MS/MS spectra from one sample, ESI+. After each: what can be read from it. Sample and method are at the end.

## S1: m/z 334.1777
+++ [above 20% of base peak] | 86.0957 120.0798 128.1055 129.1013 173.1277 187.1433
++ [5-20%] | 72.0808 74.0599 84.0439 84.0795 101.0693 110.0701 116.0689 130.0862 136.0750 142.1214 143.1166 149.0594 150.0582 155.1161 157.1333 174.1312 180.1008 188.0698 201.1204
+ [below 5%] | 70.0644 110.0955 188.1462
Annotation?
Ion C14H28N3O4S+, likely [M+H]+ of C14H27N3O4S; structure open. A better scan would help confirm this. Retention 138 s.
Assigned peaks: 70.0644 C4H8N+; 72.0808 C4H10N+; 74.0599 C3H8NO+; 84.0439 C4H6NO+; 84.0795 C5H10N+; 86.0957 C5H12N+; 101.0693 C4H9N2O+; 110.0701 C5H8N3+; 110.0955 C7H12N+; 116.0689 C5H10NO2+; 128.1055 C7H14NO+; 129.1013 C6H13N2O+; 130.0862 C6H12NO2+; 136.0750 C8H10NO+ loss of C6H18N2O3S; 142.1214 C8H16NO+ loss of C6H12N2O3S; 143.1166 C7H15N2O+ loss of C7H13NO3S; 149.0594 C9H9O2+ loss of C5H19N3O2S; 150.0582 C5H12NO2S+ loss of C9H16N2O2; 155.1161 C8H15N2O+ loss of C6H13NO3S; 157.1333 C8H17N2O+ loss of C6H11NO3S; 173.1277 C8H17N2O2+ loss of C6H11NO2S; 180.1008 C10H14NO2+ loss of C4H14N2O2S; 187.1433 C9H19N2O2+ loss of C5H9NO2S; 201.1204 C9H17N2O3+ loss of C5H11NOS

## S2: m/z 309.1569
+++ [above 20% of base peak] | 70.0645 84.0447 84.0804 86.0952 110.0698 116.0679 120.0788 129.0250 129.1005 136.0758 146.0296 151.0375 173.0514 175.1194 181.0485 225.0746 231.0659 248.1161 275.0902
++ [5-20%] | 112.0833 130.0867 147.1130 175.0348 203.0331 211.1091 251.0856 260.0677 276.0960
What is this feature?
Small ions: 136.0758 C8H10NO+, 86.0952 C5H12N+, 84.0804 C5H10N+, 84.0447 C4H6NO+, 70.0645 C4H8N+. Possible markers: 136.0758 (tyrosine immonium), 86.0952 (leucine or isoleucine immonium), 84.0804 (lysine or pipecolate immonium). Formula: undetermined. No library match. Retention 140 s.

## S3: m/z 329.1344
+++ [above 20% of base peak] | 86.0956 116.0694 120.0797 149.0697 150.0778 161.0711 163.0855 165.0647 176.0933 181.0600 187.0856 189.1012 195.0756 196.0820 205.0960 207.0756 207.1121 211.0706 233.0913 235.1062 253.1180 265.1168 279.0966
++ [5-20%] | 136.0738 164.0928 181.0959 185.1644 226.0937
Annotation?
Probably not a sample metabolite as such: calcium adduct ion, CaC10H27NO8+. Retention 141 s.

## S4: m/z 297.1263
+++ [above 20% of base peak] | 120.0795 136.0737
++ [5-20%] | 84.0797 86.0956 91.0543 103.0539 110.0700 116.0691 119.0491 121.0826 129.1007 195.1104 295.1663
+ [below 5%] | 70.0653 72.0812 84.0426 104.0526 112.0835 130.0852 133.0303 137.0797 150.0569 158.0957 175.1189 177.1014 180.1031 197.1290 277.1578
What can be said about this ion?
[M+H]+ of C14H20N2O3S; a weak lead is H-Phe-Met-OH, CSCCC(NC(=O)C(N)Cc1ccccc1)C(=O)O or something close to it. Class: Carboxylic acids and derivatives. Retention 142 s.
Assigned peaks: 70.0653 C4H8N+; 84.0797 C5H10N+; 86.0956 C5H12N+; 91.0543 C7H7+; 103.0539 C8H7+ loss of C6H14N2O3S; 116.0691 C5H10NO2+ loss of C9H11NOS; 119.0491 C8H7O+ loss of C6H14N2O2S; 129.1007 C6H13N2O+ loss of C8H8O2S; 136.0737 C8H10NO+ loss of C6H11NO2S; 195.1104 C10H15N2O2+ loss of C4H6OS
Candidates for C14H20N2O3S [M+H]+, with the chance of each: H-Phe-Met-OH, CSCCC(NC(=O)C(N)Cc1ccccc1)C(=O)O 68%; other 32%

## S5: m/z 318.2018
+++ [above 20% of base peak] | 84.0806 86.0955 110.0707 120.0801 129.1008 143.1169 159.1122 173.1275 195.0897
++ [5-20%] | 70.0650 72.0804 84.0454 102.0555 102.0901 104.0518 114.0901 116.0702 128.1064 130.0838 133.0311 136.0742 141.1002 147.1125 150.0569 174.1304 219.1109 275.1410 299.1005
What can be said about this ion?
Ion C14H28N3O5+, likely [M+H]+ of C14H27N3O5; structure open. A better scan would help confirm this. Retention 145 s.
Assigned peaks: 70.0650 C4H8N+; 72.0804 C4H10N+; 84.0806 C5H10N+; 86.0955 C5H12N+; 102.0901 C5H12NO+; 110.0707 C5H8N3+; 114.0901 C6H12NO+; 116.0702 C5H10NO2+; 128.1064 C7H14NO+ loss of C7H14N2O4; 129.1008 C6H13N2O+ loss of C8H15NO4; 136.0742 C8H10NO+ loss of C6H18N2O4; 141.1002 C7H13N2O+ loss of C7H15NO4; 143.1169 C7H15N2O+ loss of C7H13NO4; 147.1125 C6H15N2O2+ loss of C8H13NO3; 159.1122 C7H15N2O2+ loss of C7H13NO3; 173.1275 C8H17N2O2+ loss of C6H11NO3; 219.1109 C12H15N2O2+ loss of C2H13NO3
Candidates for C14H27N3O5 [M+H]+, with the chance of each: Ser-Val-Ile, CCC(C)C(NC(=O)C(NC(=O)C(N)CO)C(C)C)C(=O)O 6%; Ser-Ile-Val, CCC(C)C(NC(=O)C(N)CO)C(=O)NC(C(=O)O)C(C)C 6%; Leu-Ser-Val, CC(C)CC(N)C(=O)NC(CO)C(=O)NC(C(=O)O)C(C)C 5%; Ser-Leu-Val, CC(C)CC(NC(=O)C(N)CO)C(=O)NC(C(=O)O)C(C)C 4%; Ser-Val-Leu, CC(C)CC(NC(=O)C(NC(=O)C(N)CO)C(C)C)C(=O)O 4%; other 75%

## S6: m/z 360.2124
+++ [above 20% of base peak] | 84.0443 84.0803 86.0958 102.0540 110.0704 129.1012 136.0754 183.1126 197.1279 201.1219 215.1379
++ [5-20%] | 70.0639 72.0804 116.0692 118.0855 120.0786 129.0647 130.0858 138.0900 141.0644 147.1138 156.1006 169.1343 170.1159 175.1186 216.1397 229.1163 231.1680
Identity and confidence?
[M+H]+ of C16H29N3O6; a weak lead is Glu-Val-Leu, CC(C)CC(NC(=O)C(NC(=O)C(N)CCC(=O)O)C(C)C)C(=O)O or something close to it. Retention 146 s.
Assigned peaks: 70.0639 C4H8N+; 72.0804 C4H10N+; 84.0443 C4H6NO+; 84.0803 C5H10N+; 86.0958 C5H12N+; 102.0540 C4H8NO2+; 110.0704 C5H8N3+; 116.0692 C5H10NO2+; 118.0855 C5H12NO2+; 129.0647 C5H9N2O2+; 129.1012 C6H13N2O+; 130.0858 C6H12NO2+; 136.0754 C8H10NO+; 138.0900 C8H12NO+; 141.0644 C6H9N2O2+; 156.1006 C8H14NO2+; 170.1159 C9H16NO2+ loss of C7H14N2O4; 183.1126 C9H15N2O2+ loss of C7H15NO4; 197.1279 C10H17N2O2+ loss of C6H13NO4; 201.1219 C9H17N2O3+ loss of C7H13NO3; 215.1379 C10H19N2O3+ loss of C6H11NO3; 229.1163 C10H17N2O4+ loss of C6H13NO2; 231.1680 C11H23N2O3+ loss of C5H7NO3
Candidates for C16H29N3O6 [M+H]+, with the chance of each: Glu-Val-Leu, CC(C)CC(NC(=O)C(NC(=O)C(N)CCC(=O)O)C(C)C)C(=O)O 11%; Glu-Leu-Val, CC(C)CC(NC(=O)C(N)CCC(=O)O)C(=O)NC(C(=O)O)C(C)C 9%; Glu-Val-Ile, CCC(C)C(NC(=O)C(NC(=O)C(N)CCC(=O)O)C(C)C)C(=O)O 4%; Glu-Ile-Val, CCC(C)C(NC(=O)C(N)CCC(=O)O)C(=O)NC(C(=O)O)C(C)C 4%; other 72%

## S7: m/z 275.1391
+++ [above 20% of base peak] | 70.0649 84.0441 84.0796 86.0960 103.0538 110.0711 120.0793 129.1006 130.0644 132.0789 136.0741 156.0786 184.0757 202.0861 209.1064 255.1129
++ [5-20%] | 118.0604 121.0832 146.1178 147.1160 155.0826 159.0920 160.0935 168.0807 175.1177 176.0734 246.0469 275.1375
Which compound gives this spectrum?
Mass differences fit C3H9NO2 to 184.0757. Candidate ion formulas, none certain: C15H19N2O3+ (89% of fragment height). If right, neutral C15H18N2O3, [M+H]+. If C15H19N2O3+: assigned ions: 209.1064 C14H13N2+, 202.0861 C12H12NO2+, 184.0757 C12H10NO+, 168.0807 C12H10N+, 156.0786 C11H10N+, 147.1160 C11H15+, 136.0741 C8H10NO+, 132.0789 C9H10N+, 130.0644 C9H8N+, 129.1006 C6H13N2O+, 103.0538 C8H7+, 86.0960 C5H12N+, 84.0796 C5H10N+, 84.0441 C4H6NO+, 70.0649 C4H8N+. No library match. Retention 150 s.

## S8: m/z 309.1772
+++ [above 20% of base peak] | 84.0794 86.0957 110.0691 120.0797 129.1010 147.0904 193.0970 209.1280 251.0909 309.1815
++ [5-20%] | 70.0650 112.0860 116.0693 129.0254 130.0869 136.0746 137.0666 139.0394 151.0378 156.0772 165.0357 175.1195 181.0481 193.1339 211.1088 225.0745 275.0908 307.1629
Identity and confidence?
Small ions: 147.0904 C9H11N2+, 116.0693 C5H10NO2+, 86.0957 C5H12N+, 84.0794 C5H10N+, 70.0650 C4H8N+. Possible markers: 86.0957 (leucine or isoleucine immonium), 84.0794 (lysine or pipecolate immonium), 70.0650 (proline immonium). Formula: undetermined. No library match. Retention 150 s.

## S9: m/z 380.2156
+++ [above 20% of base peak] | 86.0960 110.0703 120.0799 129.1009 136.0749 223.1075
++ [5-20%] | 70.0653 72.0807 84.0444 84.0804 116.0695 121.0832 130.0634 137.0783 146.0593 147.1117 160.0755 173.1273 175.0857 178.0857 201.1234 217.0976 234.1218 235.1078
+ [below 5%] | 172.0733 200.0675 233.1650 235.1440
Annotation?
[M+H]+ of C19H29N3O5; a weak lead is Leu-Thr-Phe, CC(C)CC(N)C(=O)NC(C(=O)NC(Cc1ccccc1)C(=O)O)C(C)O or something close to it. Retention 152 s.
Assigned peaks: 70.0653 C4H8N+; 72.0807 C4H10N+; 84.0444 C4H6NO+; 84.0804 C5H10N+; 86.0960 C5H12N+; 110.0703 C5H8N3+; 116.0695 C5H10NO2+; 129.1009 C6H13N2O+; 130.0634 C9H8N+; 136.0749 C8H10NO+; 146.0593 C9H8NO+; 147.1117 C6H15N2O2+; 160.0755 C10H10NO+; 172.0733 C11H10NO+; 173.1273 C8H17N2O2+; 175.0857 C10H11N2O+; 178.0857 C10H12NO2+; 201.1234 C9H17N2O3+ loss of C10H13NO2; 223.1075 C11H15N2O3+ loss of C8H15NO2; 234.1218 C12H16N3O2+ loss of C7H14O3; 235.1440 C13H19N2O2+ loss of C6H11NO3

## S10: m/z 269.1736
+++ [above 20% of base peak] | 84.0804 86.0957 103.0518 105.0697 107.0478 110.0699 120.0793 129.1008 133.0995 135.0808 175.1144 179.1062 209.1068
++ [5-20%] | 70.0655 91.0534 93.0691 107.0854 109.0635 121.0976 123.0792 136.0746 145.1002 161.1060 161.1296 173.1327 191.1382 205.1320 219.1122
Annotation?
Small ions: 161.1060 C10H13N2+, 110.0699 C5H8N3+, 107.0854 C8H11+, 105.0697 C8H9+, 93.0691 C7H9+, 91.0534 C7H7+, 86.0957 C5H12N+, 84.0804 C5H10N+, 70.0655 C4H8N+. Possible markers: 110.0699 (histidine immonium), 91.0534 (benzyl or tropylium), 86.0957 (leucine or isoleucine immonium). Formula: undetermined. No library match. Retention 153 s.

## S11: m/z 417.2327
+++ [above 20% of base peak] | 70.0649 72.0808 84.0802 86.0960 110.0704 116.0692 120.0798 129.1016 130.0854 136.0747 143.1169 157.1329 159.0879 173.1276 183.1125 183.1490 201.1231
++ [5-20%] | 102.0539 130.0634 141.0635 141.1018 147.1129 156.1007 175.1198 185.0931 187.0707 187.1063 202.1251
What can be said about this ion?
Ion C18H33N4O7+, likely [M+H]+ of C18H32N4O7; structure open. A better scan would help confirm this. Retention 153 s.
Assigned peaks: 70.0649 C4H8N+; 72.0808 C4H10N+; 84.0802 C5H10N+; 86.0960 C5H12N+; 102.0539 C4H8NO2+; 110.0704 C5H8N3+; 116.0692 C5H10NO2+; 129.1016 C6H13N2O+; 130.0634 C9H8N+; 130.0854 C6H12NO2+; 136.0747 C8H10NO+; 141.1018 C7H13N2O+; 143.1169 C7H15N2O+; 147.1129 C6H15N2O2+; 156.1007 C8H14NO2+; 157.1329 C8H17N2O+; 173.1276 C8H17N2O2+; 183.1125 C9H15N2O2+; 183.1490 C10H19N2O+; 185.0931 C11H11N3+•; 187.0707 C7H11N2O4+; 187.1063 C8H15N2O3+; 201.1231 C9H17N2O3+

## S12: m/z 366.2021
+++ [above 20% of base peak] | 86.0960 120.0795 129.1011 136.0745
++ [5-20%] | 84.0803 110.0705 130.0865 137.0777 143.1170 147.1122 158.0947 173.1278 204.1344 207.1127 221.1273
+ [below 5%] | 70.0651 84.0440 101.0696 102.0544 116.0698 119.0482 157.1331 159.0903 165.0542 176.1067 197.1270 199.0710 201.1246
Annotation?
Ion C18H28N3O5+, likely [M+H]+ of C18H27N3O5; structure open. Retention 155 s.
Assigned peaks: 84.0440 C4H6NO+; 84.0803 C5H10N+; 86.0960 C5H12N+; 101.0696 C4H9N2O+; 102.0544 C4H8NO2+; 110.0705 C5H8N3+; 119.0482 C8H7O+; 129.1011 C6H13N2O+; 130.0865 C6H12NO2+; 136.0745 C8H10NO+; 143.1170 C7H15N2O+; 147.1122 C6H15N2O2+; 157.1331 C8H17N2O+; 158.0947 C11H12N+; 159.0903 C10H11N2+; 173.1278 C8H17N2O2+ loss of C10H11NO3; 176.1067 C11H14NO+ loss of C7H14N2O4; 207.1127 C11H15N2O2+ loss of C7H13NO3; 221.1273 C12H17N2O2+ loss of C6H11NO3
Candidates for C18H27N3O5 [M+H]+, with the chance of each: Tyr-Ala-Leu, CC(C)CC(NC(=O)C(C)NC(=O)C(N)Cc1ccc(O)cc1)C(=O)O 6%; Tyr-Ile-Ala, CCC(C)C(NC(=O)C(N)Cc1ccc(O)cc1)C(=O)NC(C)C(=O)O 3%; Tyr-Ala-Ile, CCC(C)C(NC(=O)C(C)NC(=O)C(N)Cc1ccc(O)cc1)C(=O)O 3%; other 88%

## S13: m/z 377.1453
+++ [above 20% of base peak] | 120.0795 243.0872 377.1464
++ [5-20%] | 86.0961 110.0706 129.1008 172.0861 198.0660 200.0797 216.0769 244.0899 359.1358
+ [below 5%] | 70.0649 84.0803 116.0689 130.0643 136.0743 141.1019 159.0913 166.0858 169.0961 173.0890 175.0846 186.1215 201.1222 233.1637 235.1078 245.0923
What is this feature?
Likely Riboflavin, Cc1cc2nc3c(=O)[nH]c(=O)nc-3n(CC(O)C(O)C(O)CO)c2cc1C (C17H20N4O6, [M+H]+). Class: Pteridines and derivatives. Retention 158 s.
Assigned peaks: 84.0803 C5H10N+; 86.0961 C5H12N+; 110.0706 C5H8N3+; 129.1008 C6H13N2O+; 136.0743 C8H10NO+; 141.1019 C7H13N2O+; 159.0913 C10H11N2+; 172.0861 C10H10N3+; 186.1215 C8H16N3O2+ loss of C9H5NO4; 200.0797 C11H10N3O+ loss of C6H11NO5; 233.1637 C14H21N2O+ loss of C3N2O5; 377.1464 precursor
Candidates for C17H20N4O6 [M+H]+, with the chance of each: Riboflavin, Cc1cc2nc3c(=O)[nH]c(=O)nc-3n(CC(O)C(O)C(O)CO)c2cc1C 89%; other 11%

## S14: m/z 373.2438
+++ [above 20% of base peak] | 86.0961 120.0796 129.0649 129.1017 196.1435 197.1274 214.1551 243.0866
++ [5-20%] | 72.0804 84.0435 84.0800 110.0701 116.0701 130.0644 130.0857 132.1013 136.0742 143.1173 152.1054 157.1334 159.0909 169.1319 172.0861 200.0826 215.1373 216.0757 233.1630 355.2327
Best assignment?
Ion C17H33N4O5+, likely [M+H]+ of C17H32N4O5; structure open. Retention 160 s.
Assigned peaks: 72.0804 C4H10N+; 84.0435 C4H6NO+; 84.0800 C5H10N+; 86.0961 C5H12N+; 110.0701 C5H8N3+; 116.0701 C5H10NO2+; 129.0649 C5H9N2O2+; 129.1017 C6H13N2O+; 130.0644 C9H8N+; 130.0857 C6H12NO2+; 132.1013 C6H14NO2+; 136.0742 C8H10NO+; 143.1173 C7H15N2O+; 152.1054 C9H14NO+; 157.1334 C8H17N2O+; 159.0909 C10H11N2+; 169.1319 C9H17N2O+; 172.0861 C10H10N3+; 196.1435 C10H18N3O+ loss of C7H15NO4; 197.1274 C10H17N2O2+ loss of C7H16N2O3; 215.1373 C10H19N2O3+ loss of C7H14N2O2; 233.1630 C14H21N2O+ loss of C3H12N2O4; 355.2327 C17H31N4O4+ loss of H2O

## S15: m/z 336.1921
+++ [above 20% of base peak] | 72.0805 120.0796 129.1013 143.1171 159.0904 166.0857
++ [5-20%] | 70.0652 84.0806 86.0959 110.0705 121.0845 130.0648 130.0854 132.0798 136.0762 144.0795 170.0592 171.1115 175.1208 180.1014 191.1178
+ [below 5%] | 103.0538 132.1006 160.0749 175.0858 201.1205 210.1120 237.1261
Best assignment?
[M+H]+ of C17H25N3O4; a weak lead is Ala-Val-Phe, CC(N)C(=O)NC(C(=O)NC(Cc1ccccc1)C(=O)O)C(C)C or something close to it. Retention 161 s.
Assigned peaks: 70.0652 C4H8N+; 72.0805 C4H10N+; 84.0806 C5H10N+; 86.0959 C5H12N+; 103.0538 C8H7+; 110.0705 C5H8N3+; 129.1013 C6H13N2O+; 130.0648 C9H8N+; 130.0854 C6H12NO2+; 132.0798 C9H10N+; 132.1006 C6H14NO2+; 143.1171 C7H15N2O+ loss of C10H11NO3; 144.0795 C10H10N+ loss of C7H16N2O4; 159.0904 C10H11N2+ loss of C7H15NO4; 160.0749 C10H10NO+ loss of C7H16N2O3; 166.0857 C9H12NO2+ loss of C8H14N2O2; 170.0592 C11H8NO+ loss of C6H18N2O3; 171.1115 C8H15N2O2+ loss of C9H11NO2; 175.0858 C10H11N2O+ loss of C7H15NO3; 175.1208 C11H15N2+ loss of C6H11NO4; 180.1014 C10H14NO2+ loss of C7H12N2O2; 191.1178 C11H15N2O+ loss of C6H11NO3; 201.1205 C9H17N2O3+ loss of C8H9NO; 210.1120 C11H16NO3+ loss of C6H10N2O
Candidates for C17H25N3O4 [M+H]+, with the chance of each: Gly-Leu-Phe, CC(C)CC(NC(=O)CN)C(=O)NC(Cc1ccccc1)C(=O)O 14%; Ala-Val-Phe, CC(N)C(=O)NC(C(=O)NC(Cc1ccccc1)C(=O)O)C(C)C 6%; Val-Ala-Phe, CC(NC(=O)C(N)C(C)C)C(=O)NC(Cc1ccccc1)C(=O)O 6%; Leu-Gly-Phe, CC(C)CC(N)C(=O)NCC(=O)NC(Cc1ccccc1)C(=O)O 3%; other 71%

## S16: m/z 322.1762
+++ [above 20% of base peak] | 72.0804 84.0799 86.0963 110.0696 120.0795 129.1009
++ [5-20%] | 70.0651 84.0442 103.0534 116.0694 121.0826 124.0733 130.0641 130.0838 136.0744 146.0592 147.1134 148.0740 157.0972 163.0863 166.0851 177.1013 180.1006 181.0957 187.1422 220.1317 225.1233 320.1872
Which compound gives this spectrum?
Ion C16H24N3O4+, likely [M+H]+ of C16H23N3O4; structure open. Retention 161 s.
Assigned peaks: 70.0651 C4H8N+; 72.0804 C4H10N+; 84.0442 C4H6NO+; 84.0799 C5H10N+; 86.0963 C5H12N+; 103.0534 C8H7+; 110.0696 C5H8N3+; 116.0694 C5H10NO2+; 129.1009 C6H13N2O+ loss of C10H11NO3; 130.0641 C9H8N+ loss of C7H16N2O4; 136.0744 C8H10NO+ loss of C8H14N2O3; 146.0592 C9H8NO+ loss of C7H16N2O3; 148.0740 C9H10NO+ loss of C7H14N2O3; 157.0972 C7H13N2O2+ loss of C9H11NO2; 163.0863 C9H11N2O+ loss of C7H13NO3; 166.0851 C9H12NO2+ loss of C7H12N2O2; 177.1013 C10H13N2O+ loss of C6H11NO3; 180.1006 C10H14NO2+ loss of C6H10N2O2; 181.0957 C9H13N2O2+ loss of C7H11NO2; 187.1422 C9H19N2O2+ loss of C7H5NO2; 220.1317 C13H18NO2+ loss of C3H6N2O2; 225.1233 C11H17N2O3+ loss of C5H7NO

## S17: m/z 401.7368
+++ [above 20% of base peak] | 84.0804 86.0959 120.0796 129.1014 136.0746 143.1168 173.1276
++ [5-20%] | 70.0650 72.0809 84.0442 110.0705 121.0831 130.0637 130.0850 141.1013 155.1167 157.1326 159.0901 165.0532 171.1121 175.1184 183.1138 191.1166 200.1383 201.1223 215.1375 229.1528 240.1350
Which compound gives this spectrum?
Small ions: 159.0901 C10H11N2+, 130.0637 C9H8N+, 86.0959 C5H12N+, 84.0804 C5H10N+, 84.0442 C4H6NO+, 72.0809 C4H10N+, 70.0650 C4H8N+. Possible markers: 86.0959 (leucine or isoleucine immonium), 84.0804 (lysine or pipecolate immonium). Formula: undetermined. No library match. Retention 161 s.

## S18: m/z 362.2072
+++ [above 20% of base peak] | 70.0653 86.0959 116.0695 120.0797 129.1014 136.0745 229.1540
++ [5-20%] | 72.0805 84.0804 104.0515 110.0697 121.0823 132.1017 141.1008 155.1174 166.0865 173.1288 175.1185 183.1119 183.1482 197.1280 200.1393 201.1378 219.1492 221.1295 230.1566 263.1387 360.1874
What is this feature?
Small ions: 155.1174 C8H15N2O+, 132.1017 C6H14NO2+, 116.0695 C5H10NO2+, 86.0959 C5H12N+, 84.0804 C5H10N+, 72.0805 C4H10N+, 70.0653 C4H8N+. Possible markers: 86.0959 (leucine or isoleucine immonium), 84.0804 (lysine or pipecolate immonium), 70.0653 (proline immonium). Candidate ion formulas, none certain: C19H28N3O4+ (89% of fragment height). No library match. Retention 162 s.

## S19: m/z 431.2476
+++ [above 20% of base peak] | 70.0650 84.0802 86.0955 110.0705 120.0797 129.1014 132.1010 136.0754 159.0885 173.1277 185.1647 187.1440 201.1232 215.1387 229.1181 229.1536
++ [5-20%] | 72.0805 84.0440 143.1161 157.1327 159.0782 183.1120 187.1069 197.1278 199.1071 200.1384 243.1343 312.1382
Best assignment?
Ion formula probably C19H35N4O7+. A better scan would help confirm this. Retention 163 s.
Assigned peaks: 70.0650 C4H8N+; 72.0805 C4H10N+; 84.0440 C4H6NO+; 84.0802 C5H10N+; 86.0955 C5H12N+; 110.0705 C5H8N3+; 129.1014 C6H13N2O+; 132.1010 C6H14NO2+; 136.0754 C8H10NO+; 143.1161 C7H15N2O+; 157.1327 C8H17N2O+; 173.1277 C8H17N2O2+; 183.1120 C9H15N2O2+; 185.1647 C10H21N2O+; 187.1069 C8H15N2O3+; 187.1440 C9H19N2O2+; 197.1278 C10H17N2O2+; 199.1071 C9H15N2O3+; 200.1384 C9H18N3O2+; 201.1232 C9H17N2O3+; 215.1387 C10H19N2O3+; 229.1181 C10H17N2O4+; 229.1536 C11H21N2O3+; 312.1382 C13H20N4O5+•

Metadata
Species: Homo sapiens
Mass spectrometer: maXis
Run details: method: positive polarity, maXis Q-TOF; material: homogenized human fecal material
Project: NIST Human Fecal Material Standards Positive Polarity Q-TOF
